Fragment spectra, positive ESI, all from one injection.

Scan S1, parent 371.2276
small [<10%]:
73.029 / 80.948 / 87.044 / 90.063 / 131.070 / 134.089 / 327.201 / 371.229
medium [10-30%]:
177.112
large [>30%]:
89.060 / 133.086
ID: Likely Octaethylene glycol, OCCOCCOCCOCCOCCOCCOCCOCCO (C16H34O9, [M+H]+). Class: Organooxygen compounds. Elutes at 174 s.
Candidates for C16H34O9 [M+H]+, with the chance of each: Octaethylene glycol, OCCOCCOCCOCCOCCOCCOCCOCCO: 0.73; none of these: 0.27
Fragment ions: 73.029: C3H5O2+; 87.044: C4H7O2+; 89.060: C4H9O2+ (*CCOCCO); 177.112: C8H17O4+ (*CCOCCOCCOCCO); 327.201: C14H31O8+ (loss of C2H4O); 371.229: C16H35O9+ precursor

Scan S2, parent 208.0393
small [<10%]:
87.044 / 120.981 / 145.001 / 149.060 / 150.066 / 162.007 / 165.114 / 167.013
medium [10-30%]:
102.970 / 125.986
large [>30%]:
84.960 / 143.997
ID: Probably not a sample metabolite as such: calcium adduct ion, CaC7H10N3O2+. Elutes at 162 s.

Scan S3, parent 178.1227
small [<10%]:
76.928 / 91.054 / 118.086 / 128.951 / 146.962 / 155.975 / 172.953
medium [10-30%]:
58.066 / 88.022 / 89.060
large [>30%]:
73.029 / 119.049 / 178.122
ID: Ion formula probably C11H16NO+. Some main peaks are unassigned, so the spectrum may be mixed. Elutes at 171 s.

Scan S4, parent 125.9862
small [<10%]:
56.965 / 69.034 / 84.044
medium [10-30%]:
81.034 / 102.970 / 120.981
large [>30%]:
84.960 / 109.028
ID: Probably not a sample metabolite as such: calcium adduct ion, CaC3H4NO2+. Elutes at 171 s.

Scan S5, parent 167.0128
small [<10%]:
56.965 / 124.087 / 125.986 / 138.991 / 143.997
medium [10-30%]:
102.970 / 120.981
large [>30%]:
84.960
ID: Reads as inorganic or metal-containing ion. Elutes at 175 s.

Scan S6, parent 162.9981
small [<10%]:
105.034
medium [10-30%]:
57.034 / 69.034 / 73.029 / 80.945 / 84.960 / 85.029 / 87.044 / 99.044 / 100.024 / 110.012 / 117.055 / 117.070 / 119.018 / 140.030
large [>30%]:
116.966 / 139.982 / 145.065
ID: Reads as inorganic or metal-containing ion. This scan alone may not settle the call. Elutes at 176 s.

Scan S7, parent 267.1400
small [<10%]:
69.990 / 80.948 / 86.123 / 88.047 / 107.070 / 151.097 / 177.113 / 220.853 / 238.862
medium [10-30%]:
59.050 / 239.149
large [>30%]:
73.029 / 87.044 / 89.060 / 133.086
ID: Low-mass fragments fit 89.060 C4H9O2+, 87.044 C4H7O2+, 73.029 C3H5O2+, 59.050 C3H7O+. Often a marker: 89.060 (polyethylene glycol unit); isomers are possible. Elutes at 169 s.

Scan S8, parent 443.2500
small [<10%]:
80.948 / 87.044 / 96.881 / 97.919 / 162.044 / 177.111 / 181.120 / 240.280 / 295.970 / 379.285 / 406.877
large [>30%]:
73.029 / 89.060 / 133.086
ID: Likely formula C19H38O11 ([M+H]+, ion C19H39O11+). Elutes at 163 s.
Candidates for C19H38O11 [M+H]+, with the chance of each: O=COCCOCCOCCOCCOCCOCCOCCOCCOCCO (in silico): 0.17; O=C(O)CCOCCOCCOCCOCCOCCOCCOCCOCCO: 0.05; none of these: 0.78
Fragment ions: 73.029: C3H5O2+; 87.044: C4H7O2+; 89.060: C4H9O2+; 177.111: C8H17O4+

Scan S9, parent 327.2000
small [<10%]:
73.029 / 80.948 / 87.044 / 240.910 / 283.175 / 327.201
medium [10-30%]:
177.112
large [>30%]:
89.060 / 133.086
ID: Likely heptaethylene glycol, OCCOCCOCCOCCOCCOCCOCCO (C14H30O8, [M+H]+). Class: Organooxygen compounds. Elutes at 167 s.
Candidates for C14H30O8 [M+H]+, with the chance of each: heptaethylene glycol, OCCOCCOCCOCCOCCOCCOCCO: 0.74; none of these: 0.26
Fragment ions: 73.029: C3H5O2+; 89.060: C4H9O2+ (*CCOCCO); 177.112: C8H17O4+ (*CCOCCOCCOCCO); 283.175: C12H27O7+ (loss of C2H4O); 327.201: C14H31O8+ precursor

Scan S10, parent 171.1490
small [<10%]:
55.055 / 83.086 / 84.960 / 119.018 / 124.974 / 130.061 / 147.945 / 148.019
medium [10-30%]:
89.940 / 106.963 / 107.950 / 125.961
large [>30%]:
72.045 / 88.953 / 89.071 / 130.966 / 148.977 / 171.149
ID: The ion is C9H19N2O+. This scan alone may not settle the call. Some main peaks are unassigned, so the spectrum may be mixed. Elutes at 160 s.

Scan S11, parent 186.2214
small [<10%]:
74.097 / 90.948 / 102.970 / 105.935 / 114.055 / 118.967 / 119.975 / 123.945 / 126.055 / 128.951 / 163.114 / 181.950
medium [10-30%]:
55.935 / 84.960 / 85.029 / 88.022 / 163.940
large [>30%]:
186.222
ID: The ion is C12H28N+. This scan alone may not settle the call. Elutes at 165 s.

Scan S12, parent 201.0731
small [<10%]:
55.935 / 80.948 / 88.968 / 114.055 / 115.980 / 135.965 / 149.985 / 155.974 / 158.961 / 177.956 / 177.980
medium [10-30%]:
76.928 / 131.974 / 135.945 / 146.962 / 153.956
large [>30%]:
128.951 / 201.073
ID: Reads as inorganic or metal-containing ion. Elutes at 161 s.

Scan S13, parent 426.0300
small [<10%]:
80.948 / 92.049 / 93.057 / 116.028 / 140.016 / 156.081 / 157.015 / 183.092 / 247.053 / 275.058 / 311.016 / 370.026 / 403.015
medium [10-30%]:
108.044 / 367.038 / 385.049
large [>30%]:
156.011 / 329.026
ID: Low-mass fragments fit 156.081 C11H10N+, 108.044 C6H6NO+. Elutes at 159 s.

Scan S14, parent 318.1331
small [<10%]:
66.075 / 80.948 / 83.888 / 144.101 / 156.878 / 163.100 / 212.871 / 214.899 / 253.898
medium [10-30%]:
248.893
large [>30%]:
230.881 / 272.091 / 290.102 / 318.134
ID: Ion formula probably C17H20NO5+. Elutes at 170 s.
Fragment ions: 144.101: C7H14NO2+; 272.091: C15H14NO4+ (loss of C2H6O); 290.102: C15H16NO5+ (loss of C2H4); 318.134: C17H20NO5+ precursor

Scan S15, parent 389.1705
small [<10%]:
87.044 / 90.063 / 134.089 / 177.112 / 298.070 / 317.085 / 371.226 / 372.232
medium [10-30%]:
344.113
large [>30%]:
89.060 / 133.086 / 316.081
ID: Losses from the precursor: C2H7N to 344.113. Tentative formulas, best first: C20H25N2O6+, score 0.56. The first would be C20H24N2O6 as [M+H]+. Under C20H25N2O6+: peaks explained: 344.113 C18H18NO6+, 316.081 C16H14NO6+, 177.112 C8H17O4+, 89.060 C4H9O2+. Elutes at 165 s.

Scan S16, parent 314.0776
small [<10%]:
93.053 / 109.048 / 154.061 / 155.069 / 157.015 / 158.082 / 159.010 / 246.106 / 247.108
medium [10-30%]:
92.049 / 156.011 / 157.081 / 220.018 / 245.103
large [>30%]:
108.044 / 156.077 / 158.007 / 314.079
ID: Low-mass fragments fit 156.077 C6H10N3O2+, 92.049 C6H6N+. Elutes at 158 s.

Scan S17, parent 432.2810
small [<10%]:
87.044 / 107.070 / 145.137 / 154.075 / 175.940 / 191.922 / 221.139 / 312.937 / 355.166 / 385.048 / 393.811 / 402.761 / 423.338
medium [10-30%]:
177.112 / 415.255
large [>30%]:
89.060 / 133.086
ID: Likely Nonaethylene glycol, OCCOCCOCCOCCOCCOCCOCCOCCOCCO (C18H38O10, [M+NH4]+). Class: Organooxygen compounds. Elutes at 157 s.
Candidates for C18H38O10 [M+NH4]+, with the chance of each: Nonaethylene glycol, OCCOCCOCCOCCOCCOCCOCCOCCOCCO: 0.88; none of these: 0.12
Fragment ions: 87.044: C4H7O2+; 89.060: C4H9O2+ (*CCOCCO); 177.112: C8H17O4+ (*CCOCCOCCOCCO); 415.255: C18H39O10+ (loss of NH3)

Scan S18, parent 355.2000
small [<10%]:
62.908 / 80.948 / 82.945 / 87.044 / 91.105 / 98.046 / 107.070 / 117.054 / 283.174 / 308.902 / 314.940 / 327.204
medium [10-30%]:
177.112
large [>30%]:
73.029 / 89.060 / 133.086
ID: Ion formula probably C21H27N2O3+. This scan alone may not settle the call. Elutes at 161 s.
Fragment ions: 73.029: C3H5O2+

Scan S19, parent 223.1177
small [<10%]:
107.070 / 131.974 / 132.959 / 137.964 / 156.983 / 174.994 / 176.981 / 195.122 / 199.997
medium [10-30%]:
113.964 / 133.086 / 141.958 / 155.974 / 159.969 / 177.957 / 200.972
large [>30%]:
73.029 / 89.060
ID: [M+H]+ of C9H18O6; best candidate, uncertain: 2-[2-[2-(2-hydroxyethoxy)ethoxy]ethoxy]ethyl formate, O=COCCOCCOCCOCCO. Class: Carboxylic acids and derivatives. Elutes at 162 s.
Candidates for C9H18O6 [M+H]+, with the chance of each: 2-[2-[2-(2-hydroxyethoxy)ethoxy]ethoxy]ethyl formate, O=COCCOCCOCCOCCO: 0.51; none of these: 0.49
Fragment ions: 73.029: C3H5O2+; 89.060: C4H9O2+; 195.122: C8H19O5+ (loss of CO)

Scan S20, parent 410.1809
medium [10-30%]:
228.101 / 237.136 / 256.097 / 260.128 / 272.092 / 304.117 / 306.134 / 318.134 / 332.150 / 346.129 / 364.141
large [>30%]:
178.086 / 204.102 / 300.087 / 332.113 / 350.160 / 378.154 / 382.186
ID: Likely formula C20H27NO8 ([M+H]+, ion C20H28NO8+). Elutes at 164 s.
Fragment ions: 178.086: C10H12NO2+; 204.102: C12H14NO2+; 228.101: C14H14NO2+; 237.136: C13H19NO3+•; 260.128: C15H18NO3+; 304.117: C16H18NO5+; 306.134: C16H20NO5+; 318.134: C17H20NO5+ (loss of C3H8O3); 332.113: C17H18NO6+ (loss of C3H10O2); 332.150: C18H22NO5+ (loss of C2H6O3); 346.129: C18H20NO6+ (loss of C2H8O2); 350.160: C18H24NO6+ (loss of C2H4O2); 364.141: C18H22NO7+ (loss of C2H6O); 378.154: C19H24NO7+ (loss of CH4O); 382.186: C19H28NO7+ (loss of CO)

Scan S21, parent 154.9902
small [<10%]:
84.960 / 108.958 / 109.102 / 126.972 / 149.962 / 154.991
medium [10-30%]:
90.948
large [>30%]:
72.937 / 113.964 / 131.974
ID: Reads as inorganic or metal-containing ion. Elutes at 169 s.

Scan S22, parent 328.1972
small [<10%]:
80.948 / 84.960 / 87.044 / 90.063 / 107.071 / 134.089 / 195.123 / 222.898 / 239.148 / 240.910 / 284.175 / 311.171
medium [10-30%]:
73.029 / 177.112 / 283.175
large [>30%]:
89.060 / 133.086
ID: Likely O=COCCOCCOCCOCCOCCOCCO (C13H26O8, [M+NH4]+). Class: Carboxylic acids and derivatives. Elutes at 178 s.
Candidates for C13H26O8 [M+NH4]+, with the chance of each: O=COCCOCCOCCOCCOCCOCCO: 0.75; none of these: 0.25
Fragment ions: 73.029: C3H5O2+; 89.060: C4H9O2+ (*CCOCCO); 177.112: C8H17O4+ (*CCOCCOCCOCCO); 283.175: C12H27O7+ (loss of CH3NO)

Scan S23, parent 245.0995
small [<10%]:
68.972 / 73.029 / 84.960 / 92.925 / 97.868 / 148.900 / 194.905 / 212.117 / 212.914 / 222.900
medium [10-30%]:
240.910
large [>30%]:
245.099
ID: The ion is C9H18NaO6+. This ion alone may not settle the call. Elutes at 174 s.

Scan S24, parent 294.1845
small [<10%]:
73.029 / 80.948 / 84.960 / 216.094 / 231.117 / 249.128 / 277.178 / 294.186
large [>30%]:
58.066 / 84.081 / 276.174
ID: [M+H]+ of C20H23NO; best candidate, uncertain: E-10-Hydroxyamitriptyline, CN(C)CCC=C1c2ccccc2CC(O)c2ccccc21. Class: Dibenzocycloheptenes. Elutes at 168 s.
Candidates for C20H23NO [M+H]+, with the chance of each: E-10-Hydroxyamitriptyline, CN(C)CCC=C1c2ccccc2CC(O)c2ccccc21: 0.70; CN(C)CCCC1(O)c2ccccc2C=Cc2ccccc21: 0.07; none of these: 0.23
Fragment ions: 58.066: C3H8N+; 84.081: C5H10N+; 231.117: C18H15+ (loss of C2H9NO); 276.174: C20H22N+ (loss of H2O); 294.186: C20H24NO+ precursor

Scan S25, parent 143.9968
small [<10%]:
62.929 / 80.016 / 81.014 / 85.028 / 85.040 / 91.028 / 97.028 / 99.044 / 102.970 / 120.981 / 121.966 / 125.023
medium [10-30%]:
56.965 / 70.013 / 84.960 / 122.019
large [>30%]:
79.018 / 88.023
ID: Low-mass fragments fit 79.018 C5H3O+. Elutes at 178 s.

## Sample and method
Instrument: Q Exactive
Preparation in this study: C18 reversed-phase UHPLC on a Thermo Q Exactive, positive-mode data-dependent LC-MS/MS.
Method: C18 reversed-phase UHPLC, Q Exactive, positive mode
Material: standard mix
Run type: standard
Study: EMP 500 Metabolomics
